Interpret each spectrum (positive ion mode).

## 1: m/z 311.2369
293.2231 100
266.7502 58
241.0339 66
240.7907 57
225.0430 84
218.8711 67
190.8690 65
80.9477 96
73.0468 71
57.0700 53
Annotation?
Ion formula probably C22H31O+. A better scan would help confirm this. The spectrum may be mixed. Eluted at 16.3 min. Collision energy 32.

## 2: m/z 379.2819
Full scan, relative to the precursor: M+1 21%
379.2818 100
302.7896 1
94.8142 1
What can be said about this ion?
Composition C21H40NaO4+; not identified further. Another ion of the same compound would help confirm this. Eluted at 16.3 min. Collision energy 32.

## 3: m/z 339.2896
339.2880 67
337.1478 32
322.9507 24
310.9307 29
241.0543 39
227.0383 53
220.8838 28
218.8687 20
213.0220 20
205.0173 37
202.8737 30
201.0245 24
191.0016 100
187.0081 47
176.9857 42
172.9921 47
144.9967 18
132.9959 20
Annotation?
Composition C21H39O3+; not identified further. A better scan would help confirm this. Much of the strong signal is not assigned to this ion. The spectrum may be mixed. Eluted at 16.3 min. Collision energy 32.

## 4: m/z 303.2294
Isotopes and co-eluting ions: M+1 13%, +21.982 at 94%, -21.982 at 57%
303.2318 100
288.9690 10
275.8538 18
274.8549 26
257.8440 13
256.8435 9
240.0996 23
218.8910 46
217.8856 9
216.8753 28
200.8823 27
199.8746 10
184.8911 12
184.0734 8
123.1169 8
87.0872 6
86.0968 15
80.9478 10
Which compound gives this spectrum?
Low-mass fragments fit 123.1169 C9H15+, 86.0968 C5H12N+. Eluted at 16.3 min. Collision energy 32.

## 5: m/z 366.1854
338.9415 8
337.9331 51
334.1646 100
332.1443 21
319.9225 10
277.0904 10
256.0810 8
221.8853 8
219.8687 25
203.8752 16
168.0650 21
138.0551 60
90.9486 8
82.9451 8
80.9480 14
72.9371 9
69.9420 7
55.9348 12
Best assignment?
Probably not a sample metabolite as such: iron adduct ion, FeC14H35N4OCl+. A better scan would help confirm this. The spectrum may be mixed. Eluted at 16.4 min. Collision energy 32.

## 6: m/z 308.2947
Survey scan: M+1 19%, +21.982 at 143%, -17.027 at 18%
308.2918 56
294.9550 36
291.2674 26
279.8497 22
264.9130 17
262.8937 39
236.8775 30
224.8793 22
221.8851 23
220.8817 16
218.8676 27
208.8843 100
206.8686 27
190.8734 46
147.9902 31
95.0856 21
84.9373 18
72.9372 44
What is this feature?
Mass differences fit NH3 to 291.2674. Low-mass fragments fit 95.0856 C7H11+. Eluted at 16.4 min. Collision energy 32.

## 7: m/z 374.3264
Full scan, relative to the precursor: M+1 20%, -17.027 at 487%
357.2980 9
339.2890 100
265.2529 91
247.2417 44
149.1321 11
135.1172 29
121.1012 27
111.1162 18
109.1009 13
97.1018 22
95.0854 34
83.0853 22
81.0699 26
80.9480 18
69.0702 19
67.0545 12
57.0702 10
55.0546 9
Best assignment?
Tentatively the lipid MG 18:1 (C21H40O4, [M+NH4]+). Eluted at 16.4 min. Collision energy 32.
Annotated peaks: m/z 55.0546 C4H7+; m/z 57.0702 C4H9+; m/z 67.0545 C5H7+; m/z 69.0702 C5H9+; m/z 81.0699 C6H9+; m/z 83.0853 C6H11+; m/z 95.0854 C7H11+; m/z 97.1018 C7H13+; m/z 109.1009 C8H13+; m/z 111.1162 C8H15+; m/z 121.1012 C9H13+; m/z 135.1172 C10H15+; m/z 149.1321 C11H17+; m/z 247.2417 C18H31+; m/z 265.2529 C18H33O+; m/z 339.2890 C21H39O3+ loss of H2O + NH3

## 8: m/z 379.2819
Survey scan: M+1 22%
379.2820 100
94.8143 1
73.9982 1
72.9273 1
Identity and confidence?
Composition C21H40NaO4+; not identified further. Another ion of the same compound would help confirm this. Eluted at 16.4 min. Collision energy 32.

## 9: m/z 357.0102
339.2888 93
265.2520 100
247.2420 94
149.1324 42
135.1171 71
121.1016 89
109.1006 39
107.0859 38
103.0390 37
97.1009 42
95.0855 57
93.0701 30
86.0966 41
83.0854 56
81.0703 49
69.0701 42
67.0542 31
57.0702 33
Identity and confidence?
Reads as inorganic or metal-containing ion. A better scan would help confirm this. The spectrum may be mixed. Eluted at 16.4 min. Collision energy 32.

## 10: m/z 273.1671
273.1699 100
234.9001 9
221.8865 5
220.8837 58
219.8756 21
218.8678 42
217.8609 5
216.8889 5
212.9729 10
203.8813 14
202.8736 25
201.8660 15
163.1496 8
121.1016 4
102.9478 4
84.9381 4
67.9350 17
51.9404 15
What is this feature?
Reads as inorganic or metal-containing ion. The spectrum may be mixed. Eluted at 16.4 min. Collision energy 32.

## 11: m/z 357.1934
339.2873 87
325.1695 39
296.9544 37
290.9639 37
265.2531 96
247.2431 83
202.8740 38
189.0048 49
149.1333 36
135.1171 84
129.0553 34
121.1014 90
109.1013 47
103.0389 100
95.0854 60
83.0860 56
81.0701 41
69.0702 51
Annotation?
Low-mass fragments fit 135.1171 C10H15+, 129.0553 C6H9O3+, 121.1014 C9H13+, 109.1013 C8H13+, 103.0389 C4H7O3+, 95.0854 C7H11+, 83.0860 C6H11+, 81.0701 C6H9+, 69.0702 C5H9+. The spectrum may be mixed. Eluted at 16.4 min. Collision energy 32.

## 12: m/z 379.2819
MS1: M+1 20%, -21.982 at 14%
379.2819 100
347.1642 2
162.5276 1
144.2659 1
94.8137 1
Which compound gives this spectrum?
Composition C21H40NaO4+; not identified further. Another ion of the same compound would help confirm this. Eluted at 16.4 min. Collision energy 32.

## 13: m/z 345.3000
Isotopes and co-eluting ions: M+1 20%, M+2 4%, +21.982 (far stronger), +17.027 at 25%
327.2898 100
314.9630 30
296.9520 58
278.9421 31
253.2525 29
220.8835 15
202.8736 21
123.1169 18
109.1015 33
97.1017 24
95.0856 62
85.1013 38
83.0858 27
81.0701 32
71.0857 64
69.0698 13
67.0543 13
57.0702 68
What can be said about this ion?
Likely the lipid MG 17:0 (C20H40O4, [M+H]+). Eluted at 16.5 min. Collision energy 32.
Annotated peaks: m/z 57.0702 C4H9+; m/z 67.0543 C5H7+; m/z 69.0698 C5H9+; m/z 71.0857 C5H11+; m/z 81.0701 C6H9+; m/z 83.0858 C6H11+; m/z 85.1013 C6H13+; m/z 95.0856 C7H11+; m/z 97.1017 C7H13+; m/z 109.1015 C8H13+; m/z 123.1169 C9H15+; m/z 253.2525 C17H33O+ loss of C3H8O3; m/z 327.2898 C20H39O3+ loss of H2O

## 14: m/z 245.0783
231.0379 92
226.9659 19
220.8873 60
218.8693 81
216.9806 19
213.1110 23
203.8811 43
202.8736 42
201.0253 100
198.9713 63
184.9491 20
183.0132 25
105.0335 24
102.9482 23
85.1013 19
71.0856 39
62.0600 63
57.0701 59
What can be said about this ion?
Low-mass fragments fit 85.1013 C6H13+, 71.0856 C5H11+, 62.0600 C2H8NO+, 57.0701 C4H9+. The spectrum may be mixed. Eluted at 16.5 min. Collision energy 32.

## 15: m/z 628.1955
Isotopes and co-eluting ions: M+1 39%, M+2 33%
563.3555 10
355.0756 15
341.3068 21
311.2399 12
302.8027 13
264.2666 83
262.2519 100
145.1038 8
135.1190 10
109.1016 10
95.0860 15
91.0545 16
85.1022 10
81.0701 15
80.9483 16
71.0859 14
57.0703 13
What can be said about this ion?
Low-mass fragments fit 109.1016 C8H13+, 95.0860 C7H11+, 91.0545 C7H7+, 81.0701 C6H9+, 71.0859 C5H11+, 57.0703 C4H9+. Commonly read as 91.0545 (benzyl or tropylium), though other structures fit. Eluted at 16.5 min. Collision energy 32.

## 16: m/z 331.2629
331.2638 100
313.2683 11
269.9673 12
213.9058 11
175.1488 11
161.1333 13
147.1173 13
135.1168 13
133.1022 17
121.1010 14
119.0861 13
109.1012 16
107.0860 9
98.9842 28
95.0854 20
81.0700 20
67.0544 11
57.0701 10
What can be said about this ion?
Ion C22H35O2+, likely [M+H]+ of C22H34O2; structure open. The spectrum may be mixed. Eluted at 16.5 min. Collision energy 32.
Annotated peaks: m/z 57.0701 C4H9+; m/z 67.0544 C5H7+; m/z 81.0700 C6H9+; m/z 95.0854 C7H11+; m/z 107.0860 C8H11+; m/z 109.1012 C8H13+; m/z 119.0861 C9H11+; m/z 121.1010 C9H13+; m/z 133.1022 C10H13+; m/z 135.1168 C10H15+; m/z 147.1173 C11H15+; m/z 161.1333 C12H17+; m/z 175.1488 C13H19+; m/z 331.2638 C22H35O2+ (precursor)

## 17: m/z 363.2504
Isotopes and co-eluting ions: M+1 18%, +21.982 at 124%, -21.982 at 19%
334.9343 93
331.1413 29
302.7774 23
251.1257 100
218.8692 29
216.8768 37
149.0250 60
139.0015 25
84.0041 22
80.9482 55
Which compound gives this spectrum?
Ion formula probably C20H36NaO4+. The call may need more than this one scan. Eluted at 16.5 min. Collision energy 32.

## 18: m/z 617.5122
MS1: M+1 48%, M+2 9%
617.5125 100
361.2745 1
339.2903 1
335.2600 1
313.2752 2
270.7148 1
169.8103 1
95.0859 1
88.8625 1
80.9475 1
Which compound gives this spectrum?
Ion formula probably C37H70NaO5+. A better scan would help confirm this. Eluted at 16.5 min. Collision energy 32.

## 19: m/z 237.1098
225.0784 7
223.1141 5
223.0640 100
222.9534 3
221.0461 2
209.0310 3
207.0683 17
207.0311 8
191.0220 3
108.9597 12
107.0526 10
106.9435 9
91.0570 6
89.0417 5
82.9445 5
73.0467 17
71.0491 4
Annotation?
Reads as siloxane background ion. The spectrum may be mixed. Eluted at 16.5 min. Collision energy 32.

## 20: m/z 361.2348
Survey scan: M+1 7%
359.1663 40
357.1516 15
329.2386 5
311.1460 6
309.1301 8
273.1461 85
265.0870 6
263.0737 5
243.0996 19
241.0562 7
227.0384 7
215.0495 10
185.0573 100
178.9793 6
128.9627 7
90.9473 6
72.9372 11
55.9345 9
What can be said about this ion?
Ion formula probably C20H34NaO4+. A better scan would help confirm this. Eluted at 16.5 min. Collision energy 32.
Ranked candidates for C20H34O4 [M+Na]+: 0.11 aphidicolin, CC1(CO)C(O)CCC2(C)C1CCC1CC3CC12CCC3(O)CO; 0.89 not listed
Annotated peaks: m/z 273.1461 C15H22NaO3+ loss of C5H12O

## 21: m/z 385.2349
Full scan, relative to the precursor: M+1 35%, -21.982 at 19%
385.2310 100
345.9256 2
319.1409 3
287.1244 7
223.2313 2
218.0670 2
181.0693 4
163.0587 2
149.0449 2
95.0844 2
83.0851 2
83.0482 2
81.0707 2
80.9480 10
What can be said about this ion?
Low-mass fragments fit 149.0449 C5H9O5+, 83.0851 C6H11+. Eluted at 16.5 min. Collision energy 32.

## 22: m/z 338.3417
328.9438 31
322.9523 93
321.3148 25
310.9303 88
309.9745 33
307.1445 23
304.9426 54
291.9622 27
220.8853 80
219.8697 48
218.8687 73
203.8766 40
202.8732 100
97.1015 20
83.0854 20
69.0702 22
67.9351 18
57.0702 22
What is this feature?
Ion formula probably C22H44NO+. Much of the strong signal is not assigned to this ion. The spectrum may be mixed. Eluted at 16.5 min. Collision energy 32.

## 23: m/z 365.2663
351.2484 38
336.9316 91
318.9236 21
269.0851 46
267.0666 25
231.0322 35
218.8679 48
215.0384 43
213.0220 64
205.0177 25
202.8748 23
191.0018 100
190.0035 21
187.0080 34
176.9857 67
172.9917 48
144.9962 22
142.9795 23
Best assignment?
Not annotated. The spectrum may be mixed. Eluted at 16.5 min. Collision energy 32.

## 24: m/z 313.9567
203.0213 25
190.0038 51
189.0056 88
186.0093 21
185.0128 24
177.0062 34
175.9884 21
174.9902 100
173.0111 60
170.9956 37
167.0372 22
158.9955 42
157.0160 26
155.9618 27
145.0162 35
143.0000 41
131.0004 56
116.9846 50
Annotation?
Unknown. The spectrum may be mixed. Eluted at 16.5 min. Collision energy 32.

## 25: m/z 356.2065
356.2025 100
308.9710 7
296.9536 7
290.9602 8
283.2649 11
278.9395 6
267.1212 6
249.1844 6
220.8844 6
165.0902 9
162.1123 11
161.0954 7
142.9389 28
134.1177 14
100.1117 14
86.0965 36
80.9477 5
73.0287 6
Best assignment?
Low-mass fragments fit 162.1123 C7H16NO3+, 134.1177 C6H16NO2+, 100.1117 C6H14N+, 86.0965 C5H12N+, 73.0287 C3H5O2+. Commonly read as 86.0965 (leucine or isoleucine immonium), though other structures fit. The spectrum may be mixed. Eluted at 16.5 min. Collision energy 32.

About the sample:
Source: Homo sapiens
MS platform: Thermo Q Exactive HF-X Orbitrap
Study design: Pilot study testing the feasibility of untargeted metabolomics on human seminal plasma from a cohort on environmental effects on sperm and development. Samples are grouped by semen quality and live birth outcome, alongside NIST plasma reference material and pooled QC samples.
Birth outcome: Not-live birth
Clinical group: low semen quality
Material: seminal plasma
Sample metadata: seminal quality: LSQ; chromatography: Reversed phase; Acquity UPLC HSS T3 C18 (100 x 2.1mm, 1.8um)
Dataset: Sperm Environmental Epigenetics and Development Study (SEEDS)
